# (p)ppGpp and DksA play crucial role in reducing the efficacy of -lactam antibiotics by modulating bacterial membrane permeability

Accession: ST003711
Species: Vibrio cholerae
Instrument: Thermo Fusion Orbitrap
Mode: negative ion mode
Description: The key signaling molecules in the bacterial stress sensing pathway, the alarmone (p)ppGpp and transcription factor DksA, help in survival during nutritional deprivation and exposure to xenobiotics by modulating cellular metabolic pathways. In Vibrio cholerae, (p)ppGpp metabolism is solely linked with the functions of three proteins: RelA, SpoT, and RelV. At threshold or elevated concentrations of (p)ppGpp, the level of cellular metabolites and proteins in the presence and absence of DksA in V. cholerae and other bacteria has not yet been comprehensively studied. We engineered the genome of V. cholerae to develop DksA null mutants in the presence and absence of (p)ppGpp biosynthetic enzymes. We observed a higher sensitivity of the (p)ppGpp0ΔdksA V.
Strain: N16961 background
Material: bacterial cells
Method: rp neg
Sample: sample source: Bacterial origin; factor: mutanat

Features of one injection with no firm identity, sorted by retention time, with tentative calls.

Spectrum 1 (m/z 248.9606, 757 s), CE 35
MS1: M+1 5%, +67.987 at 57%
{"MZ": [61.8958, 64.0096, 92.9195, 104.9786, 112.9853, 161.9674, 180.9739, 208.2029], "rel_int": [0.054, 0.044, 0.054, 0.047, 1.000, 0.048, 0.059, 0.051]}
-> Reads as inorganic or metal-containing ion. Confidence 0.65.

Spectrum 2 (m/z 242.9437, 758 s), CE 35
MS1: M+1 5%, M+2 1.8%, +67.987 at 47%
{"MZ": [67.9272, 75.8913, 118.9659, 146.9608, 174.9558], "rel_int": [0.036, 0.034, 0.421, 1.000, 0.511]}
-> Reads as inorganic or metal-containing ion. This scan alone may not settle the call. Confidence 0.78.

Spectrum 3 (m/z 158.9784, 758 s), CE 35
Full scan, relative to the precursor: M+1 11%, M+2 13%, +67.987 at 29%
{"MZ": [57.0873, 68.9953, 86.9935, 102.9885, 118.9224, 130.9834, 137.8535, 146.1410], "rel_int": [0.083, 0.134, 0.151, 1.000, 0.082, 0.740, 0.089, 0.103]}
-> Mass differences fit CO to 130.9834.

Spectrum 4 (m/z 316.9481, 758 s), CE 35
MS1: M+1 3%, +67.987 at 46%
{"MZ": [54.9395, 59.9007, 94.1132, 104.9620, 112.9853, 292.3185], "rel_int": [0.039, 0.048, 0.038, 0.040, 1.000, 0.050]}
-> Reads as inorganic or metal-containing ion. Confidence 0.65.

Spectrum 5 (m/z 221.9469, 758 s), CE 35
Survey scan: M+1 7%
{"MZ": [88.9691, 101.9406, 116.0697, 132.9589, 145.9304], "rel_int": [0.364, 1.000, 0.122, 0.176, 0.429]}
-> Reads as inorganic or metal-containing ion. Confidence 0.80.

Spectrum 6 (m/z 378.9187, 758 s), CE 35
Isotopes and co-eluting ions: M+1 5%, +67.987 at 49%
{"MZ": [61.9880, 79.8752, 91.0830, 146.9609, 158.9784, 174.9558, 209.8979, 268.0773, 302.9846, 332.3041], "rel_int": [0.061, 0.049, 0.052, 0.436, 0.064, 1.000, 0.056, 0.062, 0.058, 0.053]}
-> Reads as inorganic or metal-containing ion. This scan alone may not settle the call. Confidence 0.78.

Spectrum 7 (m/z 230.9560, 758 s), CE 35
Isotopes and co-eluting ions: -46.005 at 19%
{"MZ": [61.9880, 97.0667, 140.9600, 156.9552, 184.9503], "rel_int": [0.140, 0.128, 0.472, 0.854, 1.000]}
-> Reads as inorganic or metal-containing ion. This scan alone may not settle the call. Confidence 0.77.

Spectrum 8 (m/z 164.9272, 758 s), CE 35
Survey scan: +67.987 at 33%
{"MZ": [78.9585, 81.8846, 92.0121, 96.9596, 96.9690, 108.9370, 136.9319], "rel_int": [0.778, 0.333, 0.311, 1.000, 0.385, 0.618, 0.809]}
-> Reads as inorganic or metal-containing ion. Confidence 0.80.

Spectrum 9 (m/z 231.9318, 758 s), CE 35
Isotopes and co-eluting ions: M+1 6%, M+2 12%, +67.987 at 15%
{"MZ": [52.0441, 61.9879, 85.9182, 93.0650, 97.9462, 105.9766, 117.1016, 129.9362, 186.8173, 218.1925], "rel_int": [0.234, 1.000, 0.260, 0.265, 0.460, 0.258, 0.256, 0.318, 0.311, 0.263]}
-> Reads as inorganic or metal-containing ion. Confidence 0.65.

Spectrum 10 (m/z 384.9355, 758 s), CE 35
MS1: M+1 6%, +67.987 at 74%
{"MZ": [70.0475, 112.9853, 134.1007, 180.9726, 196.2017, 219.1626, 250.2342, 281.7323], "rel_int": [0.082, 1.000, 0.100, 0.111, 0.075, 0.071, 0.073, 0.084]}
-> Reads as salt cluster ion (C6H6O12Na5-). This scan alone may not settle the call. Confidence 0.83.

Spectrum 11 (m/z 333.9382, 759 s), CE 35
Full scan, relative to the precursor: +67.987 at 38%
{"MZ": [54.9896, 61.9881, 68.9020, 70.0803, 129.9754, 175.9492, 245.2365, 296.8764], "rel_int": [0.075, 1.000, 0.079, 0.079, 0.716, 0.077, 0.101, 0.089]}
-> Reads as salt cluster ion (C4NO7F6Na2-). This scan alone may not settle the call. Confidence 0.94.

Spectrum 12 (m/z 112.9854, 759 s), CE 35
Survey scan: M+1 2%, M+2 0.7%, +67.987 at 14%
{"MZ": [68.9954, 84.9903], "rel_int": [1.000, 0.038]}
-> Tentatively Trifluoroacetic acid, O=C(O)C(F)(F)F (C2HF3O2, [M-H]-). Confidence 0.57.
Fragment ions: 68.9954 CF3- loss of CO2
Ranked candidates for C2HF3O2 [M-H]-: Trifluoroacetic acid, O=C(O)C(F)(F)F, p=0.57; something else, p=0.43

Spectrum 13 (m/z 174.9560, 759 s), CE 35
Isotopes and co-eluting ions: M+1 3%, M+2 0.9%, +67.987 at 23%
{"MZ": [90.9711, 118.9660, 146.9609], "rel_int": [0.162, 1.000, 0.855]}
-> Reads as calcium adduct ion (CaC3H3O6-). Confidence 0.89.

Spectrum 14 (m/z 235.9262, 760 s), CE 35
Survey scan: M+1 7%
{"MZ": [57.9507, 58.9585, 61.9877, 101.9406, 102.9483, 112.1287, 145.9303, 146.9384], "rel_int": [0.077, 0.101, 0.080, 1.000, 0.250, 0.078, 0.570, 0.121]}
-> Reads as inorganic or metal-containing ion. Confidence 0.80.

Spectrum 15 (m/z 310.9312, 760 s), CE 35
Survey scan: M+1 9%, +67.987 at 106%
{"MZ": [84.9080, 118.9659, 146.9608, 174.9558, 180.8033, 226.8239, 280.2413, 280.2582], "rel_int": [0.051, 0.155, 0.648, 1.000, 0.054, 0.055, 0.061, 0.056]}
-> Reads as inorganic or metal-containing ion. Confidence 0.80.

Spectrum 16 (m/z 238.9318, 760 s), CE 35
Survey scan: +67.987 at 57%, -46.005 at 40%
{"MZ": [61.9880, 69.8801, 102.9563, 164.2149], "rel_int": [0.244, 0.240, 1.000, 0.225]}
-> Reads as inorganic or metal-containing ion. Confidence 0.65.

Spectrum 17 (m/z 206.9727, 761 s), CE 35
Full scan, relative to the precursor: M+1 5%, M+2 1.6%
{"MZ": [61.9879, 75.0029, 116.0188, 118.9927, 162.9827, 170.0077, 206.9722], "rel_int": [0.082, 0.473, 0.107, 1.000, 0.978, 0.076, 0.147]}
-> Reads as inorganic or metal-containing ion. This scan alone may not settle the call. Confidence 0.78.

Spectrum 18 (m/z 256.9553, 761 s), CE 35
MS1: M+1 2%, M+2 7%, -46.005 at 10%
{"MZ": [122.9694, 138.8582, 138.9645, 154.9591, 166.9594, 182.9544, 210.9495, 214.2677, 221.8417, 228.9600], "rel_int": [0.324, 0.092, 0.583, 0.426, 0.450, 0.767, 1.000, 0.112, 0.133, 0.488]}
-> Reads as inorganic or metal-containing ion. Confidence 0.80.

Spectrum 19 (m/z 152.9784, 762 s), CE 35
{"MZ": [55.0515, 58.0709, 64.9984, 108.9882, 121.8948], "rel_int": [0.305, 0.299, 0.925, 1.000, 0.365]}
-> Reads as inorganic or metal-containing ion. This scan alone may not settle the call. Confidence 0.78.

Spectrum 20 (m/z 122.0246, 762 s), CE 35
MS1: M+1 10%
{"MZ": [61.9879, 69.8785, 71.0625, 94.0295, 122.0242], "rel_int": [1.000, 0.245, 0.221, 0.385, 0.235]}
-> Tentative composition C6H4NO2-. This scan alone may not settle the call. Some main peaks are unassigned, so the spectrum may be mixed.

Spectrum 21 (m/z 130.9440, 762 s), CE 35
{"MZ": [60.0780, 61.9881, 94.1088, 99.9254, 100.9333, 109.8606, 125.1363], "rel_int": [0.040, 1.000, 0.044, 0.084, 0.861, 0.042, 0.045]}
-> Reads as inorganic or metal-containing ion. Confidence 0.80.

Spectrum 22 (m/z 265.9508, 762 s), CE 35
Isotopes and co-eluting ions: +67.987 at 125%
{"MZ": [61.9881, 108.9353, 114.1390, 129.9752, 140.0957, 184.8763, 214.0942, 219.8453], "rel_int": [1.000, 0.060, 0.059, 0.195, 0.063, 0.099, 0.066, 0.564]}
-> Reads as salt cluster ion (C3H3NO9Na3-). Confidence 0.97.

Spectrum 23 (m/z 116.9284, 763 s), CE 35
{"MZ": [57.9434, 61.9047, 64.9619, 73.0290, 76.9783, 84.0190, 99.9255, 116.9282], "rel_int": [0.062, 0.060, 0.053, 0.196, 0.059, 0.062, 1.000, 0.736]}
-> Reads as inorganic or metal-containing ion. Confidence 0.65.

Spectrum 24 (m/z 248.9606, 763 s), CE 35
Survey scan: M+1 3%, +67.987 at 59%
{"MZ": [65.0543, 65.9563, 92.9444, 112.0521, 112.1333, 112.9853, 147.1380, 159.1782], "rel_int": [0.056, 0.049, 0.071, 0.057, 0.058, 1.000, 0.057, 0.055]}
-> Reads as inorganic or metal-containing ion. This scan alone may not settle the call. Confidence 0.78.

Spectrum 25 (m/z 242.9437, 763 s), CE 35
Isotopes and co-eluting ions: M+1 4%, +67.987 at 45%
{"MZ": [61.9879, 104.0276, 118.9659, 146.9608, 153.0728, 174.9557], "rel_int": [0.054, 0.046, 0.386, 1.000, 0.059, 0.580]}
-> Reads as inorganic or metal-containing ion. This scan alone may not settle the call. Confidence 0.78.

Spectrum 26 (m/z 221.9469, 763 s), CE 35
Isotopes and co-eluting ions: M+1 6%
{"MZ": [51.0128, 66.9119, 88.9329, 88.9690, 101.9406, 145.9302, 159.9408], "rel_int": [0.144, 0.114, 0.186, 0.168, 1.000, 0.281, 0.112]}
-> Reads as inorganic or metal-containing ion. Confidence 0.80.

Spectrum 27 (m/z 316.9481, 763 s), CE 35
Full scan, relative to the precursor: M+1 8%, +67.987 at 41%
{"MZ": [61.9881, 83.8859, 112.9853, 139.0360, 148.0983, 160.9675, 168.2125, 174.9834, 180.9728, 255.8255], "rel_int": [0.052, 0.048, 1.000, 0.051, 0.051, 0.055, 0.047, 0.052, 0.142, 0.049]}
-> Reads as salt cluster ion (C5HO6F6Na2-). Confidence 0.87.

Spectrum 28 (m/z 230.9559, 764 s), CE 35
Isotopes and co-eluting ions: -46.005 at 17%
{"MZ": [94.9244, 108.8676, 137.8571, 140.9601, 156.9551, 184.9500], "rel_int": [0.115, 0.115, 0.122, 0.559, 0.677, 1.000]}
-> Reads as inorganic or metal-containing ion. This scan alone may not settle the call. Confidence 0.78.

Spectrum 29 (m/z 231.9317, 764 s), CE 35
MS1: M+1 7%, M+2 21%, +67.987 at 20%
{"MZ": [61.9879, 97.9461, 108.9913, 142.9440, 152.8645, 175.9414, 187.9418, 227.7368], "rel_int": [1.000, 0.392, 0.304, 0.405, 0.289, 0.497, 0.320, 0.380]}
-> Reads as inorganic or metal-containing ion. Confidence 0.65.

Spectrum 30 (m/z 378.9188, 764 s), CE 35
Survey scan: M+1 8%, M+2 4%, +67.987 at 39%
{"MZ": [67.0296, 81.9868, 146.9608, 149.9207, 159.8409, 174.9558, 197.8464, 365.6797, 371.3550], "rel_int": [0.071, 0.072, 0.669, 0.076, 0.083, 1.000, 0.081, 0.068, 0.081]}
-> Reads as inorganic or metal-containing ion. Confidence 0.65.

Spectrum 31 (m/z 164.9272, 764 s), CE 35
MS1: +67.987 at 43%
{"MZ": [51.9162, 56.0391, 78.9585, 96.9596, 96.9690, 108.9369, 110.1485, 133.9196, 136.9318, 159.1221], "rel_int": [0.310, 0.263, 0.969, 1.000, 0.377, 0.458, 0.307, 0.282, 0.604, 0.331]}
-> Reads as inorganic or metal-containing ion. Confidence 0.80.

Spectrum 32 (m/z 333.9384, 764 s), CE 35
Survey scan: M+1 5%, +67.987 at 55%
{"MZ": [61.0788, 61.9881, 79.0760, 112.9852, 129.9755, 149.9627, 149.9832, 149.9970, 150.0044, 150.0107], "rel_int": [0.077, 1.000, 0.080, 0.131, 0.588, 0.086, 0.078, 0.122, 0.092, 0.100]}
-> Reads as salt cluster ion (C4NO7F6Na2-). Confidence 0.96.

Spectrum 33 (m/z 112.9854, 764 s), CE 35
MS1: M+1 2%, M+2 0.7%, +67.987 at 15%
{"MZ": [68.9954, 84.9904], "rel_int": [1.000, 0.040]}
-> [M-H]- of C2HF3O2; a weak lead is Trifluoroacetic acid, O=C(O)C(F)(F)F or something close to it. Confidence 0.52.
Fragment ions: 68.9954 CF3- loss of CO2
Ranked candidates for C2HF3O2 [M-H]-: Trifluoroacetic acid, O=C(O)C(F)(F)F, p=0.48; something else, p=0.52

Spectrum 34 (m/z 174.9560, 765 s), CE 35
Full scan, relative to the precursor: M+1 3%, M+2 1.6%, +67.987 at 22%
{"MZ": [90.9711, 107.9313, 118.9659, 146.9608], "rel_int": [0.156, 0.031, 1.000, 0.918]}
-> Reads as calcium adduct ion (CaC3H3O6-). Confidence 0.89.
